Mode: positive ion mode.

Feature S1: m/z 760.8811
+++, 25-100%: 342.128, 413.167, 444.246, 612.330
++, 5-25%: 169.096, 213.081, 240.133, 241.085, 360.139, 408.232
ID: Formula: undetermined. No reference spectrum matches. RT 2.8 min.

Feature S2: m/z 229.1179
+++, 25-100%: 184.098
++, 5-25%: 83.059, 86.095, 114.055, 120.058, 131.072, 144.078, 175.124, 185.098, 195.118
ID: Tentative composition C10H17N2O4+. A better scan would help confirm this. RT 0.6 min.

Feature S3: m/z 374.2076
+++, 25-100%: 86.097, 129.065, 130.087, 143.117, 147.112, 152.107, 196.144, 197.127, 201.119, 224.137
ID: By mass alone: 152.107 C9H14NO+, 86.097 C5H12N+. Formula: undetermined. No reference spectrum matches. RT 2.9 min.

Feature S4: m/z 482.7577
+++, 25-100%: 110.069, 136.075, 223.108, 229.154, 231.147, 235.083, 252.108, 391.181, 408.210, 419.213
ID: By mass alone: 136.075 C8H10NO+. Formula: undetermined. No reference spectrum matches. RT 2.6 min.

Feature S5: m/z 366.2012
+++, 25-100%: 120.081 [C8H10N+], 136.075 [C8H10NO+]
++, 5-25%: 91.054 [C7H7+], 137.075, 219.163, 221.041, 249.162, 250.165 [C11H24NO5+], 292.081, 348.186
ID: Composition C18H28N3O5+; not identified further. A better scan would help confirm this. Confidence 0.93. RT 1.4 min.
Chance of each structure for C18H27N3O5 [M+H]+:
Tyr-Leu-Ala, CC(C)CC(NC(=O)C(N)Cc1ccc(O)cc1)C(=O)NC(C)C(=O)O (12%)
Tyr-Ile-Ala, CCC(C)C(NC(=O)C(N)Cc1ccc(O)cc1)C(=O)NC(C)C(=O)O (7%)
Tyr-Ala-Leu, CC(C)CC(NC(=O)C(C)NC(=O)C(N)Cc1ccc(O)cc1)C(=O)O (6%)
Ile-Tyr-Ala, CCC(C)C(N)C(=O)NC(Cc1ccc(O)cc1)C(=O)NC(C)C(=O)O (6%)
Leu-Tyr-Ala, CC(C)CC(N)C(=O)NC(Cc1ccc(O)cc1)C(=O)NC(C)C(=O)O (4%)
none of these (65%)

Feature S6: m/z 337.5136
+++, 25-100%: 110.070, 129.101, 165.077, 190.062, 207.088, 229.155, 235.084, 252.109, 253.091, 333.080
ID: Formula: undetermined. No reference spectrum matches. RT 2.7 min.

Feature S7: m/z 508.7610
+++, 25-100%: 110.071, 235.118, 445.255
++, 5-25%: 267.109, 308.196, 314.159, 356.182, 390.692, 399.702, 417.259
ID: By mass alone: 110.071 C5H8N3+. Formula: undetermined. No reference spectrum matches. RT 2.4 min.

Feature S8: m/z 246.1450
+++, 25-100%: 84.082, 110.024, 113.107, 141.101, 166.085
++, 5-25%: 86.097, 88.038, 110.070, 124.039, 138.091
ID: By mass alone: 138.091 C8H12NO+, 113.107 C6H13N2+, 110.024 C5H4NO2+, 86.097 C5H12N+. Formula: undetermined. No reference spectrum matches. RT 0.5 min.

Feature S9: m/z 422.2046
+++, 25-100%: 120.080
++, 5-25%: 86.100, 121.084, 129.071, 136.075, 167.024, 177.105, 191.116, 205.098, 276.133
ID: By mass alone: 136.075 C8H10NO+, 120.080 C8H10N+. Formula: undetermined. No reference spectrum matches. RT 1.1 min.

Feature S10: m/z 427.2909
+++, 25-100%: 215.139 [C10H19N2O3+]
++, 5-25%: 120.084, 136.073, 183.073, 185.164 [C10H21N2O+], 187.144 [C9H19N2O2+], 201.125, 213.121, 216.143, 249.098
ID: Tentative composition C21H39N4O5+. Confidence 0.52. RT 3.0 min.
Chance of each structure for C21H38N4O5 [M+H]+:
CC(C)CC(NC(=O)C(N)C(C)C)C(=O)N1CCCC1C(=O)NC(C(=O)O)C(C)C (16%)
none of these (84%)

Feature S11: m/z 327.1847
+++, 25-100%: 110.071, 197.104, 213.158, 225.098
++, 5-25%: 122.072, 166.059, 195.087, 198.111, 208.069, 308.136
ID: By mass alone: 110.071 C5H8N3+. Formula: undetermined. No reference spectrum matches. RT 2.6 min.

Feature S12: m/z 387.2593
+++, 25-100%: 143.117 [C7H15N2O+], 171.111, 217.153
++, 5-25%: 118.086 [C5H12NO2+], 129.102 [C6H13N2O+], 136.074 [C6H8N4+•], 152.071 [C8H10NO2+], 171.148 [C9H19N2O+], 175.117, 197.167
ID: Tentative composition C18H35N4O5+. Confidence 0.52. RT 2.5 min.

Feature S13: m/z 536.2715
+++, 25-100%: 120.080 [C8H10N+], 159.112 [C7H15N2O2+], 203.102 [C8H15N2O4+]
++, 5-25%: 187.108 [C8H15N2O3+], 191.115, 204.106, 215.140 [C10H19N2O3+], 217.135, 219.113 [C12H15N2O2+], 350.170 [C17H24N3O5+]
ID: Tentative composition C25H38N5O8+. Confidence 0.80. RT 3.0 min.
Chance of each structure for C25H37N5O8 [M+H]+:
CC(C)C(N)C(=O)NC(CO)C(=O)NC(Cc1ccccc1)C(=O)N1CCCC1C(=O)NC(CO)C(=O)O (in silico) (12%)
none of these (88%)

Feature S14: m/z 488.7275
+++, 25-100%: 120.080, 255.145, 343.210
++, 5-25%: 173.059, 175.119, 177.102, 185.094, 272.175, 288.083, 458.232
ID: By mass alone: 120.080 C8H10N+. Formula: undetermined. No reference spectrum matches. RT 2.4 min.

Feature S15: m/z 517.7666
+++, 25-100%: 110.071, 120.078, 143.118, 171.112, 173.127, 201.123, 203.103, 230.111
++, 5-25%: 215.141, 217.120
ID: By mass alone: 171.112 C8H15N2O2+, 143.118 C7H15N2O+, 110.071 C5H8N3+. Formula: undetermined. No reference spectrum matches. RT 2.9 min.

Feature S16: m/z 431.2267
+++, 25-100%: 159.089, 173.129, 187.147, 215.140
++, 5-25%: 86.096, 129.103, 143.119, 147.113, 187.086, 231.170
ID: By mass alone: 173.129 C8H17N2O2+, 86.096 C5H12N+. Formula: undetermined. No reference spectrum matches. RT 3.0 min.

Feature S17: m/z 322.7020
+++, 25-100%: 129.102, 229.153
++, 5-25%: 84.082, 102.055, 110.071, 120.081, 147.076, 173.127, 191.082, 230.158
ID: By mass alone: 120.081 C8H10N+, 110.071 C5H8N3+, 102.055 C4H8NO2+. Formula: undetermined. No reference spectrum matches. RT 2.7 min.

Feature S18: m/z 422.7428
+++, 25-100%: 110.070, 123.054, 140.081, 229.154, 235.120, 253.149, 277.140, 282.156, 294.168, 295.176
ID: Formula: undetermined. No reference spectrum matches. RT 2.5 min.

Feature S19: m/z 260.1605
+++, 25-100%: 83.060 [C4H7N2+], 84.044 [C4H6NO+], 86.095, 132.100, 196.144 [C10H18N3O+ loss of CH2O2 + H2O], 197.129 [C10H17N2O2+ loss of CH5NO2], 242.149 [C11H20N3O3+ loss of H2O], 243.155
++, 5-25%: 120.083, 129.063
ID: Tentatively Gln-Leu, CC(C)CC(NC(=O)C(N)CCC(N)=O)C(=O)O or a related isomer (C11H21N3O4, [M+H]+). Class: Carboxylic acids and derivatives. Confidence 0.51. RT 0.6 min.
Chance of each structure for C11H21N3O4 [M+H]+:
Gln-Leu, CC(C)CC(NC(=O)C(N)CCC(N)=O)C(=O)O (51%)
Gln-Ile, CCC(C)C(NC(=O)C(N)CCC(N)=O)C(=O)O (5%)
none of these (44%)

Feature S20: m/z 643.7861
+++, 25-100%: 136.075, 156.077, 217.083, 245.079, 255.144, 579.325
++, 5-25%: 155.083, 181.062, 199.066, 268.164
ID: By mass alone: 156.077 C6H10N3O2+, 136.075 C8H10NO+. Formula: undetermined. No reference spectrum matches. RT 2.8 min.

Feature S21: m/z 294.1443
+++, 25-100%: 120.080 [C8H10N+]
++, 5-25%: 91.056, 103.054 [C8H7+], 110.075, 131.050 [C9H7O+], 136.074, 139.040, 156.077, 166.084, 214.948
ID: C14H20N3O4+; most likely C14H19N3O4 as [M+H]+. No structure assigned. Confidence 0.84. RT 0.8 min.
Chance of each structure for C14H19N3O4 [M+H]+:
Ala-Gly-Phe, CC(N)C(=O)NCC(=O)NC(Cc1ccccc1)C(=O)O (12%)
Phe-Gln, NC(=O)CCC(NC(=O)C(N)Cc1ccccc1)C(=O)O (4%)
Phe-Gly-Ala, CC(NC(=O)CNC(=O)C(N)Cc1ccccc1)C(=O)O (3%)
none of these (81%)

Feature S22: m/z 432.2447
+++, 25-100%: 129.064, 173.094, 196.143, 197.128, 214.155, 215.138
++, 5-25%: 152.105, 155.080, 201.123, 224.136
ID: Formula: undetermined. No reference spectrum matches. RT 0.6 min.

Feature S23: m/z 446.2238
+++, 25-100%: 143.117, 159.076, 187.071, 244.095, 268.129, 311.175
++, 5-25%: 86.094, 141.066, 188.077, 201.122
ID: By mass alone: 159.076 C6H11N2O3+. Formula: undetermined. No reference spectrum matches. RT 0.9 min.

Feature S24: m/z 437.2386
+++, 25-100%: 136.075 [C8H10NO+], 249.157
++, 5-25%: 84.047, 86.097 [C5H12N+], 102.055 [C4H8NO2+], 157.058, 159.089, 173.089, 205.145 [C11H17N4+], 277.158
ID: Tentative composition C21H33N4O6+. Confidence 0.54. RT 1.6 min.

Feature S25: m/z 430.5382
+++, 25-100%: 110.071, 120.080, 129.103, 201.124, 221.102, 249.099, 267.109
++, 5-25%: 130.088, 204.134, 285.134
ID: By mass alone: 110.071 C5H8N3+. Formula: undetermined. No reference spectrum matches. RT 3.0 min.

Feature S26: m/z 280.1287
+++, 25-100%: 120.080 [C8H10N+], 172.075 [C11H10NO+], 200.070 [C12H10NO2+ loss of CH8N2O2]
++, 5-25%: 103.055, 110.070 [C5H8N3+], 119.050 [C8H7O+], 130.085, 144.082, 175.086 [C10H11N2O+], 182.058 [C9H10O4+•]
ID: Tentative composition C13H18N3O4+. Class: Carboxylic acids and derivatives. Confidence 0.66. RT 0.7 min.
Chance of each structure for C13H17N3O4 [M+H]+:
NC(=O)C(Cc1ccccc1)NC(=O)C(N)CC(=O)O (34%)
none of these (66%)

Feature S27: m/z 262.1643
+++, 25-100%: 120.080 [C8H10N+], 166.122 [C10H16NO+ loss of C2H8O4], 184.134 [C10H18NO2+ loss of C2H6O3]
++, 5-25%: 84.080, 97.088, 131.088, 138.128 [C9H16N+], 182.152, 208.130, 226.145
ID: Tentative composition C12H24NO5+. Confidence 0.59. RT 2.3 min.

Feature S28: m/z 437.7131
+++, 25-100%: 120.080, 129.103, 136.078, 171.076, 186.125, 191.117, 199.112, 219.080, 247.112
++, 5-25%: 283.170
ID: By mass alone: 171.076 C7H11N2O3+. Formula: undetermined. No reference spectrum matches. RT 2.9 min.

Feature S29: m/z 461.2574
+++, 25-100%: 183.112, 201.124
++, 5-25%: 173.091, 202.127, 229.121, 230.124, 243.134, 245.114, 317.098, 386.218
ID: Formula: undetermined. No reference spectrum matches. RT 1.3 min.

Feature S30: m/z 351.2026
+++, 25-100%: 123.054 [C6H7N2O+]
++, 5-25%: 95.064, 103.057, 116.070 [C5H10NO2+], 120.078, 157.061 [C6H9N2O3+], 170.057 [C8H10O4+•], 175.076 [C11H11O2+], 211.092, 269.108
ID: Tentative composition C17H27N4O4+. Confidence 0.52. RT 2.8 min.

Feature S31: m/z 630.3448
+++, 25-100%: 155.081 [C7H11N2O2+], 186.123 [C8H16N3O2+], 187.073 [C8H7N6+], 214.118 [C9H16N3O3+], 215.138 [C10H19N2O3+], 243.134 [C11H19N2O4+], 284.123 [C12H18N3O5+], 415.218 [C18H31N4O7+], 416.223
++, 5-25%: 127.085
ID: Tentative composition C27H48N7O10+. This spectrum alone may not be enough to confirm it. Confidence 0.57. RT 2.9 min.

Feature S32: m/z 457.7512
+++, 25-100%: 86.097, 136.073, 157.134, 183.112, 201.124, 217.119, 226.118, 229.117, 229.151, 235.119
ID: By mass alone: 157.134 C8H17N2O+. Formula: undetermined. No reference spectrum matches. RT 2.9 min.

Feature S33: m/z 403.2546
+++, 25-100%: 86.096 [C5H12N+], 110.071 [C5H8N3+], 143.118 [C7H15N2O+], 173.128 [C8H17N2O2+], 233.152
++, 5-25%: 136.076 [C8H10NO+], 171.113 [C8H15N2O2+], 194.051, 203.138 [C9H19N2O3+], 215.140
ID: Tentative composition C18H35N4O6+. Confidence 0.57. RT 2.7 min.

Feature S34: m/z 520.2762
+++, 25-100%: 120.081 [C8H10N+], 203.102 [C8H15N2O4+]
++, 5-25%: 110.070 [C5H8N3+], 136.075 [C8H10NO+], 143.121, 173.130, 187.143 [C9H19N2O2+], 201.127 [C14H17O+], 217.138, 350.168 [C12H24N5O7+]
ID: Tentative composition C25H38N5O7+. Confidence 0.56. RT 2.9 min.

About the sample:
Source: Mus musculus
Instrument: impact
Method: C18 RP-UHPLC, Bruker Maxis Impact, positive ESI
Health: healthy
Material: caecum tissue
Extract: methanol-water (1:1)
Title: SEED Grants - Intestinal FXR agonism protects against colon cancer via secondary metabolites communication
Keywords: SEED Grants, Mouse, GNPS, Metabolomics
MassIVE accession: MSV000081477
